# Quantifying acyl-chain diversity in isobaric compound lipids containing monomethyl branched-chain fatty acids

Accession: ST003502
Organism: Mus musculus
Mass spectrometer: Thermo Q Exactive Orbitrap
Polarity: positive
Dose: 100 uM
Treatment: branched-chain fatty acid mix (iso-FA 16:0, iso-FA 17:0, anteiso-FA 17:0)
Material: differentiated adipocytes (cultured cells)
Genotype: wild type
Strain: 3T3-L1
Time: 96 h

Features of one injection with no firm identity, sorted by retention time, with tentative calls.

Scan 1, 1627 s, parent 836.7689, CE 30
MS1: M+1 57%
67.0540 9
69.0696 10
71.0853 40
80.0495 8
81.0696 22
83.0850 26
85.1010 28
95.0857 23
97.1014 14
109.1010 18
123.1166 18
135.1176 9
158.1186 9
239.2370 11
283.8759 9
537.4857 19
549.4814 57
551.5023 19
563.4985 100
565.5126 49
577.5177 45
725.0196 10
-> The ion is C52H102NO6+. Likely class: Glycerolipids. Confidence 0.99.
Assigned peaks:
  67.0540 = C5H7+
  69.0696 = C5H9+
  71.0853 = C5H11+
  81.0696 = C6H9+
  83.0850 = C6H11+
  85.1010 = C6H13+
  95.0857 = C7H11+
  97.1014 = C7H13+
  109.1010 = C8H13+
  123.1166 = C9H15+
  239.2370 = C16H31O+
  537.4857 = C34H65O4+
  551.5023 = C35H67O4+
  577.5177 = C37H69O4+

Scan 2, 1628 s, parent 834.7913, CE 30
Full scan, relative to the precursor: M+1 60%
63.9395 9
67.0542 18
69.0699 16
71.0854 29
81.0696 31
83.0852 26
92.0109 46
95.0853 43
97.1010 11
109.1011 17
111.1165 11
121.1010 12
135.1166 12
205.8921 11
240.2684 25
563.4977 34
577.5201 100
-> Best ion formula, uncertain: C53H104NO5+. Likely class: Glycerolipids. Confidence 0.86.
Assigned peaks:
  67.0542 = C5H7+
  69.0699 = C5H9+
  71.0854 = C5H11+
  81.0696 = C6H9+
  83.0852 = C6H11+
  95.0853 = C7H11+
  97.1010 = C7H13+
  109.1011 = C8H13+
  111.1165 = C8H15+
  121.1010 = C9H13+
  135.1166 = C10H15+
  240.2684 = C16H34N+

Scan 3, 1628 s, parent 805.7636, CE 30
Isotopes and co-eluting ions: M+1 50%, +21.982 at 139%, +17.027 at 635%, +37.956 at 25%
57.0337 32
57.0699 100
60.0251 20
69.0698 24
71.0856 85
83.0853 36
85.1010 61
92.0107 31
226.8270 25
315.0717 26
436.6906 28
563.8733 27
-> Best ion formula, uncertain: C52H101O5+. This ion alone may not settle the call. Confidence 0.68.
Assigned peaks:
  57.0337 = C3H5O+
  57.0699 = C4H9+
  69.0698 = C5H9+
  71.0856 = C5H11+
  83.0853 = C6H11+
  85.1010 = C6H13+

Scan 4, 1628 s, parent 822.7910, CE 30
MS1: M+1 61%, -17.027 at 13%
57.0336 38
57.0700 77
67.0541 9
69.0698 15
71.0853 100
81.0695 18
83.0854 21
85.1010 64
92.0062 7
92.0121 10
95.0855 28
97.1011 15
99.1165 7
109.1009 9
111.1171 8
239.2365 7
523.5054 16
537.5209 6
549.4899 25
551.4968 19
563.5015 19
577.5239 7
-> Best ion formula, uncertain: C52H104NO5+.
Assigned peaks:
  57.0336 = C3H5O+
  57.0700 = C4H9+
  67.0541 = C5H7+
  69.0698 = C5H9+
  71.0853 = C5H11+
  81.0695 = C6H9+
  83.0854 = C6H11+
  85.1010 = C6H13+
  95.0855 = C7H11+
  97.1011 = C7H13+
  99.1165 = C7H15+
  109.1009 = C8H13+
  111.1171 = C8H15+
  239.2365 = C16H31O+

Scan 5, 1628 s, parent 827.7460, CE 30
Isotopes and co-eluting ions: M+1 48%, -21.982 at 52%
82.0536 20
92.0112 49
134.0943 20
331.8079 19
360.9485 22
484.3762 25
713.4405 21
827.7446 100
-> Best ion formula, uncertain: C52H100NaO5+. This ion alone may not settle the call.

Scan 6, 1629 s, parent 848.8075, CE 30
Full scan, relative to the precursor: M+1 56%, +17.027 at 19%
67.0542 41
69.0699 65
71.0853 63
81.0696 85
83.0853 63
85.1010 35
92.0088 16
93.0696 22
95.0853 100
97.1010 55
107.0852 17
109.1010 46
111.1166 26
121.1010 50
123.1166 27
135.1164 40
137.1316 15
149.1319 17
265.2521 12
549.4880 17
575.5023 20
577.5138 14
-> Best ion formula, uncertain: C54H106NO5+. This ion alone may not settle the call. Confidence 0.70.
Assigned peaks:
  67.0542 = C5H7+
  69.0699 = C5H9+
  71.0853 = C5H11+
  81.0696 = C6H9+
  83.0853 = C6H11+
  85.1010 = C6H13+
  93.0696 = C7H9+
  95.0853 = C7H11+
  97.1010 = C7H13+
  107.0852 = C8H11+
  109.1010 = C8H13+
  111.1166 = C8H15+
  121.1010 = C9H13+
  123.1166 = C9H15+
  135.1164 = C10H15+
  137.1316 = C10H17+
  149.1319 = C11H17+
  265.2521 = C18H33O+
  549.4880 = C35H65O4+

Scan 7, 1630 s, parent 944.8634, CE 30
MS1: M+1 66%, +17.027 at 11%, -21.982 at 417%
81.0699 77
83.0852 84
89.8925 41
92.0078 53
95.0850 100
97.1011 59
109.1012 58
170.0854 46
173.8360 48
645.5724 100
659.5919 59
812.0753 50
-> The ion is C60H114NO6+.

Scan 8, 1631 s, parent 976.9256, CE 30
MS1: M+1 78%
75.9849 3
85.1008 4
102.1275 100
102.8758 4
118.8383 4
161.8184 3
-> Best ion formula, uncertain: C62H122NO6+. Confidence 0.80.

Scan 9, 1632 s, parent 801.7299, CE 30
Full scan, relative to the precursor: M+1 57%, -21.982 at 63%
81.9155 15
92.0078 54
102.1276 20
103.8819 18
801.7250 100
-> The ion is C50H98NaO5+. This ion alone may not settle the call.

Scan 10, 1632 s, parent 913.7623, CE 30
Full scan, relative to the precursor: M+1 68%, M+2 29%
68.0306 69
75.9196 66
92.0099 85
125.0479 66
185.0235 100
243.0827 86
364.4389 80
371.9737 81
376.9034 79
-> The ion is C56H106KO6+. This ion alone may not settle the call. Some main peaks are unassigned, so the spectrum may be mixed.

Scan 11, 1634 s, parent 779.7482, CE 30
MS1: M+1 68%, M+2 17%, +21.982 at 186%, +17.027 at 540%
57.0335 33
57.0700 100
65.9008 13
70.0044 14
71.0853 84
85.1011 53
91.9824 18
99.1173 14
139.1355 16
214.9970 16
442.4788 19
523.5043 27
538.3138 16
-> Ion C50H99O5+, likely [M+H]+ of C50H98O5; structure open. Likely class: Glycerolipids. Confidence 0.84.
Assigned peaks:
  57.0335 = C3H5O+
  57.0700 = C4H9+
  71.0853 = C5H11+
  85.1011 = C6H13+
  99.1173 = C7H15+

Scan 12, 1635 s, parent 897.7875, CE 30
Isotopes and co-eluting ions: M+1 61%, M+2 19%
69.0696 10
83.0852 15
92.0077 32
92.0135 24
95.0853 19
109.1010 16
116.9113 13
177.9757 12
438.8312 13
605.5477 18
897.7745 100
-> The ion is C56H106NaO6+. This ion alone may not settle the call.

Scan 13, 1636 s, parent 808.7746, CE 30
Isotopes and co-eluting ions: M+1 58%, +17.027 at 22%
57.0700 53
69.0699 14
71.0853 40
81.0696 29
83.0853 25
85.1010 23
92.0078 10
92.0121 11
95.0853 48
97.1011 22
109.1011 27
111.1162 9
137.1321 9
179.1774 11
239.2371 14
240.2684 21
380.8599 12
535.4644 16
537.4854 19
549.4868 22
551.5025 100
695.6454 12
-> Best ion formula, uncertain: C51H102NO5+. Confidence 0.68.
Assigned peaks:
  57.0700 = C4H9+
  69.0699 = C5H9+
  71.0853 = C5H11+
  81.0696 = C6H9+
  83.0853 = C6H11+
  85.1010 = C6H13+
  95.0853 = C7H11+
  97.1011 = C7H13+
  109.1011 = C8H13+
  111.1162 = C8H15+
  137.1321 = C10H17+
  239.2371 = C16H31O+
  240.2684 = C16H34N+
  537.4854 = C34H65O4+
  551.5025 = C35H67O4+

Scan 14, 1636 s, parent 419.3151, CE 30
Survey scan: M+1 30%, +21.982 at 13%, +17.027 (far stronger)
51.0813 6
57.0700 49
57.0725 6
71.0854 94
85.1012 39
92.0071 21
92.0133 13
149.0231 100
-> Ion C26H43O4+, likely [M+H]+ of C26H42O4; structure open. Likely class: Benzene and substituted derivatives. Confidence 0.97.
Structure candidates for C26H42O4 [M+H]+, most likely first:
  Diisononyl phthalate, CC(C)CCCCCCOC(=O)c1ccccc1C(=O)OCCCCCCC(C)C: 0.30
  Bis(3,5,5-trimethylhexyl) phthalate, CC(CCOC(=O)c1ccccc1C(=O)OCCC(C)CC(C)(C)C)CC(C)(C)C: 0.05
  bis(2,4-dimethylheptyl) benzene-1,2-dicarboxylate, CCCC(C)CC(C)COC(=O)c1ccccc1C(=O)OCC(C)CC(C)CCC: 0.03
  something else: 0.62
Assigned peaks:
  57.0700 = C4H9+
  71.0854 = C5H11+
  85.1012 = C6H13+
  149.0231 = C8H5O3+

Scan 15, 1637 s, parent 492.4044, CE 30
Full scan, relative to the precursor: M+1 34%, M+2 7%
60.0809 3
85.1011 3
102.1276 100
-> Best ion formula, uncertain: C30H54NO4+. Confidence 0.81.
